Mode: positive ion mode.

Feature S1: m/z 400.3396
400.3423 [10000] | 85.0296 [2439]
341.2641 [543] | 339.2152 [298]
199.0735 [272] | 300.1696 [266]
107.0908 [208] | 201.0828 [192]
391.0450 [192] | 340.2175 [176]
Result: Ion formula probably C23H46NO4+. (p = 0.82). Retention 476 s.
Peaks: m/z 85.0296 C4H5O2+ | m/z 400.3423 C23H46NO4+ (precursor)

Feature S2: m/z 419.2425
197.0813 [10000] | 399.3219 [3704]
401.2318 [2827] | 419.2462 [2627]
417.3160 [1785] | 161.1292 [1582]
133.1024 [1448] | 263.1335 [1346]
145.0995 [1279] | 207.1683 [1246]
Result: The ion is C24H35O6+. A better scan would help confirm this. (p = 0.96). Retention 483 s.
Peaks: m/z 133.1024 C10H13+ | m/z 145.0995 C11H13+ | m/z 197.0813 C10H13O4+ | m/z 401.2318 C24H33O5+ (H2O lost) | m/z 419.2462 C24H35O6+ (precursor)
Structure candidates for C24H34O6 [M+H]+, most likely first: Mexrenoic acid, COC(=O)C1CC2=CC(=O)CCC2(C)C2CCC3(C)C(CCC3(O)CCC(=O)O)C12: 0.22 | CJ-13, COc1cc(OC)c2c(c1)C(CCCCCCC1CCC3(CCC(C)O3)O1)OC2=O: 0.06 | something else: 0.72

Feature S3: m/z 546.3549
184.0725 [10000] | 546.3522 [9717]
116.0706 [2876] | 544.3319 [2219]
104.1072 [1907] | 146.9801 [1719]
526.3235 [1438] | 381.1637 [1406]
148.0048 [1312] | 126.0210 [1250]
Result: Ion formula probably C28H53NO7P+. (p = 0.75). Retention 452 s.
Peaks: m/z 104.1072 C5H14NO+ | m/z 116.0706 C5H10NO2+ | m/z 184.0725 C5H15NO4P+ | m/z 546.3522 C28H53NO7P+ (precursor)

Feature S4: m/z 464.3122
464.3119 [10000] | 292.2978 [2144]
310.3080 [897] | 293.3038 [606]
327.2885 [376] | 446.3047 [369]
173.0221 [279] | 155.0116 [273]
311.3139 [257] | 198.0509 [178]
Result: A weak lead: LPE O-18:2, C23H46NO6P, [M+H]+. (p = 0.54). Retention 473 s.
Peaks: m/z 198.0509 C5H13NO5P+ | m/z 292.2978 C20H38N+ (C3H9O6P lost) | m/z 310.3080 C20H40NO+ (C3H7O5P lost) | m/z 327.2885 C20H39O3+ (C3H8NO3P lost) | m/z 446.3047 C23H45NO5P+ (H2O lost) | m/z 464.3119 C23H47NO6P+ (precursor)

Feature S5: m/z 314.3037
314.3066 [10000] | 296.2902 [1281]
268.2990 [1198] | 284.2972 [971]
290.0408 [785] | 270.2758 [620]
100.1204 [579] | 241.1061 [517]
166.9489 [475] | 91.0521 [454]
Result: The ion is C19H40NO2+. A better scan would help confirm this. Retention 464 s.

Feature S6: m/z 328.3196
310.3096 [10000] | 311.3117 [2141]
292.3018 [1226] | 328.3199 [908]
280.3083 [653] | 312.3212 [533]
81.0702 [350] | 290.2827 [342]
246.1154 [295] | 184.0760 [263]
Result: Ion C20H42NO2+, likely [M+H]+ of C20H41NO2; structure open. (p = 0.76). Retention 468 s.
Peaks: m/z 292.3018 C20H38N+ (2 H2O lost) | m/z 310.3096 C20H40NO+ (H2O lost) | m/z 328.3199 C20H42NO2+ (precursor)

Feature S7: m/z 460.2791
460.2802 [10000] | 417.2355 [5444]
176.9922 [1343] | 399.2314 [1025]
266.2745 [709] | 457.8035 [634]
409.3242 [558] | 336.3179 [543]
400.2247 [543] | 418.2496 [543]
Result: A weak lead: LPE O-16:1, C21H44NO6P, [M+Na]+. (p = 0.58). Retention 460 s.
Peaks: m/z 176.9922 C3H7NaO5P+ | m/z 400.2247 C18H36NNaO5P+ (C3H8O lost) | m/z 417.2355 C19H39NaO6P+ (C2H5N lost) | m/z 460.2802 C21H44NNaO6P+ (precursor)

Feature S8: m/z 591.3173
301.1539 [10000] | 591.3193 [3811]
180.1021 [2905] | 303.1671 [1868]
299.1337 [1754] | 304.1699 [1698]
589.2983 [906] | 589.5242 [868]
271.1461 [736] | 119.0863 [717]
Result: Ion formula probably C33H43N4O6+. Class: Tetrapyrroles and derivatives. (p = 0.59). Retention 483 s.
Peaks: m/z 119.0863 C9H11+ | m/z 180.1021 C10H14NO2+ | m/z 299.1337 C12H19N4O5+ | m/z 301.1539 C17H21N2O3+ | m/z 304.1699 C21H22NO+ | m/z 591.3193 C33H43N4O6+ (precursor)

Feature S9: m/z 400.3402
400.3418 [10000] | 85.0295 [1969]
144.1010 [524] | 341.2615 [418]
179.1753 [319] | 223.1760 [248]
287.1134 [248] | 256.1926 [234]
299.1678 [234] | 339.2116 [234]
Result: Ion formula probably C23H46NO4+. (p = 0.83). Retention 475 s.
Peaks: m/z 85.0295 C4H5O2+ | m/z 144.1010 C7H14NO2+ | m/z 256.1926 C14H26NO3+ (C9H20O lost) | m/z 400.3418 C23H46NO4+ (precursor)

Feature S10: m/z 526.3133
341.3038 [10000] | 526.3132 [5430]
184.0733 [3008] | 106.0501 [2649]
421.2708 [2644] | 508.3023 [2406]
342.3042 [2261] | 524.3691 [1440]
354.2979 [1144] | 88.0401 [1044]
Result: Likely the lipid LPS 18:0 (C24H48NO9P, [M+H]+). (p = 0.77). Retention 495 s.
Peaks: m/z 88.0401 C3H6NO2+ | m/z 106.0501 C3H8NO3+ | m/z 184.0733 C5H15NO4P+ | m/z 341.3038 C21H41O3+ (C3H8NO6P lost) | m/z 354.2979 C21H40NO3+ (C3H9O6P lost) | m/z 421.2708 C21H42O6P+ (C3H7NO3 lost) | m/z 508.3023 C24H47NO8P+ (H2O lost) | m/z 526.3132 C24H49NO9P+ (precursor)

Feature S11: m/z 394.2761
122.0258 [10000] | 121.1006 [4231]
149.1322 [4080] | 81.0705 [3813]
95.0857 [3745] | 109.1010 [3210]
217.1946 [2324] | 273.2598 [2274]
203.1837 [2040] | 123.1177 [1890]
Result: Tentatively S-geranylgeranyl-cysteine, CC(C)=CCCC(C)=CCCC(C)=CCCC(C)=CCSCC(N)C(=O)O (C23H39NO2S, [M+H]+). (p = 0.54). Retention 455 s.
Peaks: m/z 81.0705 C6H9+ | m/z 95.0857 C7H11+ | m/z 109.1010 C8H13+ | m/z 121.1006 C9H13+ | m/z 122.0258 C3H8NO2S+ | m/z 123.1177 C9H15+ | m/z 149.1322 C11H17+ | m/z 203.1837 C12H27S+ (C11H13NO2 lost) | m/z 217.1946 C16H25+ (C7H15NO2S lost)
Structure candidates for C23H39NO2S [M+H]+, most likely first: S-geranylgeranyl-cysteine, CC(C)=CCCC(C)=CCCC(C)=CCCC(C)=CCSCC(N)C(=O)O: 0.54 | CC(C)=CCCC(C)=CCC(C=C(C)CCC=C(C)C)SCC(N)C(=O)O: 0.06 | CC(C)=CCCC(C)=CCCC(C)=CCCC(C)=CCNC(CS)C(=O)O: 0.05 | CC(C)=CCCC(C)=CCCC(C)=CCCC(C)=CCOC(=O)C(N)CS: 0.03 | something else: 0.32

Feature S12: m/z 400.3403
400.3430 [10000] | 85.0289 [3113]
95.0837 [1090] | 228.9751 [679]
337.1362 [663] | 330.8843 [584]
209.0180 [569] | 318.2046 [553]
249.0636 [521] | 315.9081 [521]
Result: The ion is C23H46NO4+. A better scan would help confirm this. Retention 478 s.

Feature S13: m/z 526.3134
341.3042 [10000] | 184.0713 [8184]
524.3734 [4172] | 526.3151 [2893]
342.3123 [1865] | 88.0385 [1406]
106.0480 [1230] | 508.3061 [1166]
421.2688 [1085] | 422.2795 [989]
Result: A weak lead: LPS 18:0, C24H48NO9P, [M+H]+. (p = 0.55). Retention 494 s.
Peaks: m/z 88.0385 C3H6NO2+ | m/z 106.0480 C3H8NO3+ | m/z 184.0713 C5H15NO4P+ | m/z 341.3042 C21H41O3+ (C3H8NO6P lost) | m/z 421.2688 C21H42O6P+ (C3H7NO3 lost) | m/z 508.3061 C24H47NO8P+ (H2O lost) | m/z 526.3151 C24H49NO9P+ (precursor)

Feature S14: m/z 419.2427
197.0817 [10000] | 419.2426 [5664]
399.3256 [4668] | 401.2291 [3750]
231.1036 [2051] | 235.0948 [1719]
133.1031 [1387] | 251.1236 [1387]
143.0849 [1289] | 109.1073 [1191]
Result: Ion formula probably C24H35O6+. (p = 0.86). Retention 479 s.
Peaks: m/z 143.0849 C11H11+ | m/z 197.0817 C10H13O4+ | m/z 231.1036 C14H15O3+ (C10H20O3 lost) | m/z 235.0948 C13H15O4+ (C11H20O2 lost) | m/z 401.2291 C24H33O5+ (H2O lost) | m/z 419.2426 C24H35O6+ (precursor)
Structure candidates for C24H34O6 [M+H]+, most likely first: Mexrenoic acid, COC(=O)C1CC2=CC(=O)CCC2(C)C2CCC3(C)C(CCC3(O)CCC(=O)O)C12: 0.33 | something else: 0.67

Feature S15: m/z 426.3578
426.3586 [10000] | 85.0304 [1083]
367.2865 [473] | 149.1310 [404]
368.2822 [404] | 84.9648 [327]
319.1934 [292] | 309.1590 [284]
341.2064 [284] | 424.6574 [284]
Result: Ion formula probably C25H48NO4+. Retention 490 s.

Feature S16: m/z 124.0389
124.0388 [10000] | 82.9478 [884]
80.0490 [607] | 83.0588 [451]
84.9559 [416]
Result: Ion formula probably C6H6NO2+. Retention 456 s.

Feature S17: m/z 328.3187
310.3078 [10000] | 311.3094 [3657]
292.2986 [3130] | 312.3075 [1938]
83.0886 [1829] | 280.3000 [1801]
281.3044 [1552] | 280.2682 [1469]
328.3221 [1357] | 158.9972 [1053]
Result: Ion formula probably C20H42NO2+. (p = 0.62). Retention 469 s.
Peaks: m/z 280.3000 C19H38N+ (CH4O2 lost) | m/z 292.2986 C20H38N+ (2 H2O lost) | m/z 310.3078 C20H40NO+ (H2O lost) | m/z 328.3221 C20H42NO2+ (precursor)

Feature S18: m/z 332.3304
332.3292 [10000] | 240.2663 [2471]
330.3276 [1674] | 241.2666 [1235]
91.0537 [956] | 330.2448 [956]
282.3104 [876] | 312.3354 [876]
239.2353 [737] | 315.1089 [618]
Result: [M]+ of C23H42N; a weak lead is Benzyl-dimethyl-tetradecylammonium, CCCCCCCCCCCCCC[N+](C)(C)Cc1ccccc1 or something close to it. Retention 491 s.

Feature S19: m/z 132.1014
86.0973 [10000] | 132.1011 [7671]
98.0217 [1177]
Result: Ion C6H14NO2+, likely [M+H]+ of C6H13NO2; structure open. A better scan would help confirm this. (p = 0.91). Retention 467 s.
Peaks: m/z 86.0973 C5H12N+ (CH2O2 lost) | m/z 132.1011 C6H14NO2+ (precursor)
Structure candidates for C6H13NO2 [M+H]+, most likely first: Leucine, CC(C)CC(N)C(=O)O: 0.24 | something else: 0.76

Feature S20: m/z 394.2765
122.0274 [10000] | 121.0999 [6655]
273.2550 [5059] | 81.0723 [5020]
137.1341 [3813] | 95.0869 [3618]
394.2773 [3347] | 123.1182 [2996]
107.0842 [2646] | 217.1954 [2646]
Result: Ion formula probably C23H40NO2S+. (p = 0.58). Retention 457 s.
Peaks: m/z 95.0869 C7H11+ | m/z 107.0842 C8H11+ | m/z 121.0999 C9H13+ | m/z 122.0274 C3H8NO2S+ | m/z 123.1182 C9H15+ | m/z 217.1954 C16H25+ (C7H15NO2S lost) | m/z 273.2550 C20H33+ (C3H7NO2S lost) | m/z 394.2773 C23H40NO2S+ (precursor)
Structure candidates for C23H39NO2S [M+H]+, most likely first: S-geranylgeranyl-cysteine, CC(C)=CCCC(C)=CCCC(C)=CCCC(C)=CCSCC(N)C(=O)O: 0.39 | something else: 0.61

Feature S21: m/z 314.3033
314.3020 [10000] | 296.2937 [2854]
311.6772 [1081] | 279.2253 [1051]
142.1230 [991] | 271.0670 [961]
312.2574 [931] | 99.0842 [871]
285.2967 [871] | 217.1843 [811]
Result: The ion is C19H40NO2+. A better scan would help confirm this. Retention 463 s.

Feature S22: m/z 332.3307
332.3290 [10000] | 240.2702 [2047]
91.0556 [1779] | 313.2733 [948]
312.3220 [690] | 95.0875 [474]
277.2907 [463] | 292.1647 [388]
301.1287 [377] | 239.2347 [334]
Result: [M]+ of C23H42N; a weak lead is Benzyl-dimethyl-tetradecylammonium, CCCCCCCCCCCCCC[N+](C)(C)Cc1ccccc1 or something close to it. Retention 494 s.

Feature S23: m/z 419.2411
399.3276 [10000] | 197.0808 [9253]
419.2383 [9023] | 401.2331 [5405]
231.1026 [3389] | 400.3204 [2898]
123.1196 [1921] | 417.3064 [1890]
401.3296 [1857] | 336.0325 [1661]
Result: The ion is C24H35O6+. A better scan would help confirm this. Much of the strong signal is not assigned to this ion. Retention 481 s.

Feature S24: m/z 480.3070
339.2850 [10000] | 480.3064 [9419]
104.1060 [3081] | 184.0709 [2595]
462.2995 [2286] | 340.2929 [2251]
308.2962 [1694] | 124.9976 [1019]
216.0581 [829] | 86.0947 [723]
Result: The ion is C23H47NO7P+. A better scan would help confirm this. Retention 462 s.

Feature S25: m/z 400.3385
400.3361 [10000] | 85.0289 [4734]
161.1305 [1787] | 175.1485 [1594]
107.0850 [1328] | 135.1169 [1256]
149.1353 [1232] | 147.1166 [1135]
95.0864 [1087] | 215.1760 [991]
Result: Low-mass fragments fit 135.1169 C10H15+, 95.0864 C7H11+, 85.0289 C4H5O2+. Formula: undetermined. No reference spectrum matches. Retention 481 s.

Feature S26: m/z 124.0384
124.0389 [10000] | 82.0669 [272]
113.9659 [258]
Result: The ion is C6H6NO2+. A better scan would help confirm this. Retention 454 s.

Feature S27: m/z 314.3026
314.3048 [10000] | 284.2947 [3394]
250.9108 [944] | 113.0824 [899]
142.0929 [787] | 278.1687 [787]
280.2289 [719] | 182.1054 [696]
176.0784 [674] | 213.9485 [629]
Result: The ion is C19H40NO2+. A better scan would help confirm this. Retention 461 s.

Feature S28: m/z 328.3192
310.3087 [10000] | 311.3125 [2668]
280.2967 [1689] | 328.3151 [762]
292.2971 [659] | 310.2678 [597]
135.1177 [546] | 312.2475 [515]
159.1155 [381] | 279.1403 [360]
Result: Ion formula probably C20H42NO2+. (p = 0.86). Retention 467 s.
Peaks: m/z 135.1177 C10H15+ (C10H27NO2 lost) | m/z 280.2967 C19H38N+ (CH4O2 lost) | m/z 292.2971 C20H38N+ (2 H2O lost) | m/z 310.3087 C20H40NO+ (H2O lost)

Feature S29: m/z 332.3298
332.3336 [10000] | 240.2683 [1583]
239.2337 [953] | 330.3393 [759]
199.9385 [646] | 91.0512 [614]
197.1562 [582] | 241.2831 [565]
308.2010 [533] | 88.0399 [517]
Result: Likely Benzyl-dimethyl-tetradecylammonium, CCCCCCCCCCCCCC[N+](C)(C)Cc1ccccc1 or a close isomer (C23H42N, [M]+). Retention 495 s.

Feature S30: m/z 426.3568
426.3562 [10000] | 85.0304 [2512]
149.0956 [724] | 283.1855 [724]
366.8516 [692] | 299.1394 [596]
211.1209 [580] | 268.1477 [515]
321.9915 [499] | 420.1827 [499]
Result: The ion is C25H48NO4+. A better scan would help confirm this. Retention 488 s.

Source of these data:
Source: Mus musculus
MS platform: maXis
Preparation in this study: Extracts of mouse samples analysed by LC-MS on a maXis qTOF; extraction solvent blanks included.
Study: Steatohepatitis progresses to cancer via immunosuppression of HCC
